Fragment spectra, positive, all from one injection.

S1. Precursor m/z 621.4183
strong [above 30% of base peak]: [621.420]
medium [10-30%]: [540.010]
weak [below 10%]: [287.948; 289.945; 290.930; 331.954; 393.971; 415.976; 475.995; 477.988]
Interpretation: Composition C30H62NaO11+; not identified further. Another ion of the same compound would help confirm this. It comes off at 4.9 min.

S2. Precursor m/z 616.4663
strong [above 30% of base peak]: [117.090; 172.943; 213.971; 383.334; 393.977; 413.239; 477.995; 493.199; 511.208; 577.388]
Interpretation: Ion formula probably C30H66NO11+. A better scan would help confirm this. Some main peaks are unassigned, so the spectrum may be mixed. It comes off at 4.9 min.

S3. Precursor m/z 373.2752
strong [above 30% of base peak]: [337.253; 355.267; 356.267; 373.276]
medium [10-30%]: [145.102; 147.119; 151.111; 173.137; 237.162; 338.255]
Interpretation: Mass differences fit H2O to 355.267, 2 H2O to 337.253. Composition C24H37O3+; not identified further. It comes off at 4.9 min.

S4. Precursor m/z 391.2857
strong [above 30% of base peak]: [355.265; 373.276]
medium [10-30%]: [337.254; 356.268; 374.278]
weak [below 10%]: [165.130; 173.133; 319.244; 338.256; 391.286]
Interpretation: Mass differences fit H2O to 373.276, 2 H2O to 355.265, 3 H2O to 337.254. [M+H-H2O]+ of C24H40O5; probably cholic acid, CC(CCC(=O)O)C1CCC2C3C(O)CC4CC(O)CCC4(C)C3CC(O)C12C or a near isomer. Likely class: Steroids and steroid derivatives. It comes off at 4.9 min.
Ranked candidates: cholic acid, CC(CCC(=O)O)C1CCC2C3C(O)CC4CC(O)CCC4(C)C3CC(O)C12C as [M+H-H2O]+ 0.36 | CC(CCC(=O)O)C1CCC2C3CCC4CC(O)CCC4(C)C34OC4CC12C as [M+H]+ 0.04 | 3beta-Hydroxy-11-oxo-5beta-cholan-24-oic Acid, CC(CCC(=O)O)C1CCC2C3CCC4CC(O)CCC4(C)C3C(=O)CC12C as [M+H]+ 0.04 | CC(CCC(=O)O)C1CCC2C3C(O)CC4CC(O)CCC4(C)C3C(O)CC12C as [M+H-H2O]+ 0.04 | 3alpha,12alpha,15alpha-Trihydroxy-5beta-cholan-24-oic Acid, CC(CCC(=O)O)C1CC(O)C2C3CCC4CC(O)CCC4(C)C3CC(O)C12C as [M+H-H2O]+ 0.04 | none of these 0.48

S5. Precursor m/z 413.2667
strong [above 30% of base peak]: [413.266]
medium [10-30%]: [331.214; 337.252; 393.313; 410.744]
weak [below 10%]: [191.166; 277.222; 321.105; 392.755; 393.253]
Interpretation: Ion formula probably C24H38NaO4+. A better scan would help confirm this. It comes off at 4.9 min.

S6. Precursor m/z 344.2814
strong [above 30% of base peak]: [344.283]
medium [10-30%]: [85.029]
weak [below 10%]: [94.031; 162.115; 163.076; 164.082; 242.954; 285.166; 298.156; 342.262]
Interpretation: Fragments with one fitting formula: 85.029 C4H5O2+. No formula scored well. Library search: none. It comes off at 5.0 min.

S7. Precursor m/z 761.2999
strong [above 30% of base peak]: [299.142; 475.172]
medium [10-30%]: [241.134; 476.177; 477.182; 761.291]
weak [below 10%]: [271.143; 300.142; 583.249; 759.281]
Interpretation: Tentatively C=CC1=C(C)C(=Cc2[nH]c(Cc3[nH]c(C=C4NC(=O)C(C)=C4C=C)c(C)c3CCC(=O)O)c(CCC(=O)OC3C(O)OC(C(=O)O)C(O)C3O)c2C)NC1=O or a related isomer (C39H44N4O12, [M+H]+). Likely class: Tetrapyrroles and derivatives. It comes off at 5.0 min.
Ranked candidates for C39H44N4O12 [M+H]+: Bilirubin glucuronide, C=CC1=C(C)C(=Cc2[nH]c(Cc3[nH]c(C=C4NC(=O)C(C)=C4C=C)c(C)c3CCC(=O)O)c(CCC(=O)OC3OC(C(=O)O)C(O)C(O)C3O)c2C)NC1=O 0.22 | mono(glucosyluronic acid)bilirubin, C=CC1=C(C)C(=Cc2[nH]c(Cc3[nH]c(C=C4NC(=O)C(C)=C4C=C)c(C)c3CCC(=O)OC3OC(C(=O)O)C(O)C(O)C3O)c(CCC(=O)O)c2C)NC1=O 0.13 | C=CC1=C(C)C(=Cc2[nH]c(Cc3[nH]c(C=C4NC(=O)C(C)=C4C=C)c(C)c3CCC(=O)O)c(CCC(=O)OC3C(O)OC(C(=O)O)C(O)C3O)c2C)NC1=O 0.12 | C=CC1=C(C)C(=Cc2[nH]c(Cc3[nH]c(C=C4NC(=O)C(C)=C4C=C)c(C)c3CCC(=O)OC3C(O)C(O)OC(C(=O)O)C3O)c(CCC(=O)O)c2C)NC1=O 0.04 | C=CC1=C(C)C(=Cc2[nH]c(Cc3[nH]c(C=C4NC(=O)C(C)=C4C=C)c(C)c3CCC(=O)O)c(CCC(=O)OC3C(O)C(O)OC(C(=O)O)C3O)c2C)NC1=O 0.03 | none of these 0.46

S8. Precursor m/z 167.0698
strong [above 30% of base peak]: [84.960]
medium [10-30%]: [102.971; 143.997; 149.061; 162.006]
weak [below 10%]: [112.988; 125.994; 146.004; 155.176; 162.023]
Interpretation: Ion formula probably C9H11O3+. Some main peaks are unassigned, so the spectrum may be mixed. It comes off at 5.0 min.

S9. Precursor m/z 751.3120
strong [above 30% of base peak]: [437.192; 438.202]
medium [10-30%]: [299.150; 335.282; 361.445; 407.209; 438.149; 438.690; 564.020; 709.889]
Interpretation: Tentative formulas, best first: C44H47O11+ (49% of fragment height). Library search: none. It comes off at 5.1 min.

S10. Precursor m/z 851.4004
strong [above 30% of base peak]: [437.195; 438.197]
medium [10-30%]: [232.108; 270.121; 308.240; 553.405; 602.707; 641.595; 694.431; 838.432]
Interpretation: Ion formula probably C48H60NaO12+. A better scan would help confirm this. It comes off at 5.1 min.

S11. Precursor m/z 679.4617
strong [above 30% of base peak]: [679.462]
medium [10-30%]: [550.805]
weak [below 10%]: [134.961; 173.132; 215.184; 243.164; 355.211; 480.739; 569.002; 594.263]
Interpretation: Ion formula probably C33H68NaO12+. Another ion of the same compound would help confirm this. It comes off at 5.1 min.

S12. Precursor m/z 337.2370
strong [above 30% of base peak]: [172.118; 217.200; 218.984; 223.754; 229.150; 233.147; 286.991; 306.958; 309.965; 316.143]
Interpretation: Ion formula probably C20H33O4+. A better scan would help confirm this. It comes off at 5.2 min.

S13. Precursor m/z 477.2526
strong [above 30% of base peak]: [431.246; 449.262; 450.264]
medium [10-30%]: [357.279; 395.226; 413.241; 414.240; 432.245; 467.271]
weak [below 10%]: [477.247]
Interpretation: Mass differences fit CH2O2 to 431.246. No formula scored well. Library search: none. It comes off at 5.2 min.

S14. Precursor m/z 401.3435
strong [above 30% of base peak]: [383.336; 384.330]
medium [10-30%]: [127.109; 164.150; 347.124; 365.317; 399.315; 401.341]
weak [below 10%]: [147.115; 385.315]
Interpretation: Composition C27H45O2+; not identified further. A better scan would help confirm this. It comes off at 5.3 min.

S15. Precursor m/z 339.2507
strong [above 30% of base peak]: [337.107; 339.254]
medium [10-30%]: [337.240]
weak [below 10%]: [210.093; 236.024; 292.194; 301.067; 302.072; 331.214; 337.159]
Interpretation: Ion formula probably C18H36NaO4+. A better scan would help confirm this. Some main peaks are unassigned, so the spectrum may be mixed. It comes off at 5.4 min.

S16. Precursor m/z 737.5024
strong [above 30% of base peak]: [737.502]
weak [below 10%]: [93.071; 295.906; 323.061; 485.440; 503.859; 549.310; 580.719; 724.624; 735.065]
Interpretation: Ion formula probably C36H74NaO13+. Another ion of the same compound would help confirm this. It comes off at 5.4 min.

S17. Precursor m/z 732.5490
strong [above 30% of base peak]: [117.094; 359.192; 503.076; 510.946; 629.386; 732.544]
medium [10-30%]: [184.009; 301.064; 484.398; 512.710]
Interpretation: Ion formula probably C36H78NO13+. A better scan would help confirm this. Some main peaks are unassigned, so the spectrum may be mixed. It comes off at 5.4 min.

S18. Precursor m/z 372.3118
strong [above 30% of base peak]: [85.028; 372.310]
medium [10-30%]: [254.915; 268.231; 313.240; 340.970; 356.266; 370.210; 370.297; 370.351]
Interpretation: Mass differences fit C3H9N to 313.240. Ion formula probably C21H42NO4+. It comes off at 5.6 min.

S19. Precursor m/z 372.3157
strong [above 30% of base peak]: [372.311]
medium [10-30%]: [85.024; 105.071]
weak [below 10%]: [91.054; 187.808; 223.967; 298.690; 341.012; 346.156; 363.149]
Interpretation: Fragments with one fitting formula: 105.071 C8H9+. No formula scored well. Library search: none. It comes off at 5.6 min.

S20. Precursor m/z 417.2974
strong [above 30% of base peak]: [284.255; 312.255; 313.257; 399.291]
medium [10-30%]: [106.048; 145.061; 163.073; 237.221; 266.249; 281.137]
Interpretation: Ion formula probably C21H41N2O6+. A better scan would help confirm this. It comes off at 5.6 min.

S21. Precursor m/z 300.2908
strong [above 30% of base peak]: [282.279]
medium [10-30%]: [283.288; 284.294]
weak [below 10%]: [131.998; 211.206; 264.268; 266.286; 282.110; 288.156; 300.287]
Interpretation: Mass differences fit H2O to 282.279. Ion C18H38NO2+, likely [M+H]+ of C18H37NO2; structure open. It comes off at 5.6 min.

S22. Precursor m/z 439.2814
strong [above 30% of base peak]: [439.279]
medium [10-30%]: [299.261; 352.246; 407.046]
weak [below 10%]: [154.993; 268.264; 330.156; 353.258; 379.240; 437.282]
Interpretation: Ion formula probably C21H40N2NaO6+. Another ion of the same compound would help confirm this. It comes off at 5.6 min.

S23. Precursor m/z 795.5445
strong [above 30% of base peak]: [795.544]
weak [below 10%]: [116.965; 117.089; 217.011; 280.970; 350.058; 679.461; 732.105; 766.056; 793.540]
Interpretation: Composition C39H80NaO14+; not identified further. Another ion of the same compound would help confirm this. It comes off at 5.7 min.

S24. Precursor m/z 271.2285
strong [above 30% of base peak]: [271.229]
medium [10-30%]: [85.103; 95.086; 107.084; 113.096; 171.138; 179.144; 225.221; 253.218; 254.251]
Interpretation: Mass differences fit H2O to 253.218. Ion formula probably C16H31O3+. It comes off at 5.8 min.

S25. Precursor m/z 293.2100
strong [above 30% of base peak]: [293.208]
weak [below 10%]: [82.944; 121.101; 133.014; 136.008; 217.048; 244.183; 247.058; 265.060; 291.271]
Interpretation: Composition C16H30NaO3+; not identified further. Another ion of the same compound would help confirm this. It comes off at 5.8 min.

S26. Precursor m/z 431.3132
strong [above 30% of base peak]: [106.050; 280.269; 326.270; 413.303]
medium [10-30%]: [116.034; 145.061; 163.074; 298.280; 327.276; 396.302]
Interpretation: Mass differences fit H2O to 413.303. Ion formula probably C22H43N2O6+. It comes off at 5.9 min.

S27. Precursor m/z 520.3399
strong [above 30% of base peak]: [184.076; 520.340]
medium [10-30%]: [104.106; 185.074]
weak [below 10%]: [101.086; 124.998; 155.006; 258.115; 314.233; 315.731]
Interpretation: Ion C26H51NO7P+, likely [M+H]+ of C26H50NO7P; structure open. Likely class: Glycerophospholipids. It comes off at 5.9 min.

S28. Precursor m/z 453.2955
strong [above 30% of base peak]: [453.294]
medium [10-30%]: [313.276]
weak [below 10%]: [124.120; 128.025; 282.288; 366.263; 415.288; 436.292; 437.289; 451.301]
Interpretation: No formula scored well. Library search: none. It comes off at 5.9 min.

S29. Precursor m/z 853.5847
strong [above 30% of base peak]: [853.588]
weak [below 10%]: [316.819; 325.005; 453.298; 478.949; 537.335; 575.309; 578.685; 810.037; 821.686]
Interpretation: Composition C42H86NaO15+; not identified further. Another ion of the same compound would help confirm this. It comes off at 5.9 min.

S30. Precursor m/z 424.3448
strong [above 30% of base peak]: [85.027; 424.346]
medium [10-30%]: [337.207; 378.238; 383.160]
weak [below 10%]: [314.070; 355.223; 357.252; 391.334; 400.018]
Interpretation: Ion formula probably C25H46NO4+. A better scan would help confirm this. It comes off at 5.9 min.

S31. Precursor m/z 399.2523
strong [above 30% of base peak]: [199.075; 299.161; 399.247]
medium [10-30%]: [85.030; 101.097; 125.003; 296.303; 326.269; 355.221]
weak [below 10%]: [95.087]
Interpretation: Peaks explained: 299.161 C12H28O6P+, 101.097 C6H13O+. Tentatively Tri(butoxyethyl)phosphate, CCCCOCCOP(=O)(OCCOCCCC)OCCOCCCC or a related isomer (C18H39O7P, [M+H]+). It comes off at 6.0 min.

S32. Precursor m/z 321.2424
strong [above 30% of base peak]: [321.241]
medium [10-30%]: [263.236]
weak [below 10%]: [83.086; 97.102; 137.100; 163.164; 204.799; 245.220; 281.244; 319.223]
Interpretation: Fragment formulas: 263.236 C18H31O+, 97.102 C7H13+, 83.086 C6H11+. Ion C20H33O3+, likely [M+H]+ of C20H32O3; structure open. It comes off at 6.0 min.

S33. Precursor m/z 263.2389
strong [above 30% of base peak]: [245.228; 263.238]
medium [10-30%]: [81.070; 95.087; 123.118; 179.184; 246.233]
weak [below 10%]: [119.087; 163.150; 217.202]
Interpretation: Mass differences fit H2O to 245.228. Ion formula probably C18H31O+. It comes off at 6.0 min.

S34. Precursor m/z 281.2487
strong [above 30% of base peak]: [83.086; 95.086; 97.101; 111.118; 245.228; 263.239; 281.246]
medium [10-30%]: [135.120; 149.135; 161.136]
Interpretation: Mass differences fit H2O to 263.239, 2 H2O to 245.228. Ion C18H33O2+, likely [M+H]+ of C18H32O2; structure open. Likely class: Fatty Acyls. It comes off at 6.0 min.

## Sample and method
Organism or sample type: Homo sapiens
MS platform: impact
Study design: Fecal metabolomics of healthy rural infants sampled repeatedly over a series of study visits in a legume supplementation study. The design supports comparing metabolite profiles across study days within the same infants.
Extract: ethanol-water (9:1)
Time: day 0
Method: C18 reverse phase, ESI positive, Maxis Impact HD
Clinical group: healthy
Material: feces
Study: Malawi Legume Study
Repository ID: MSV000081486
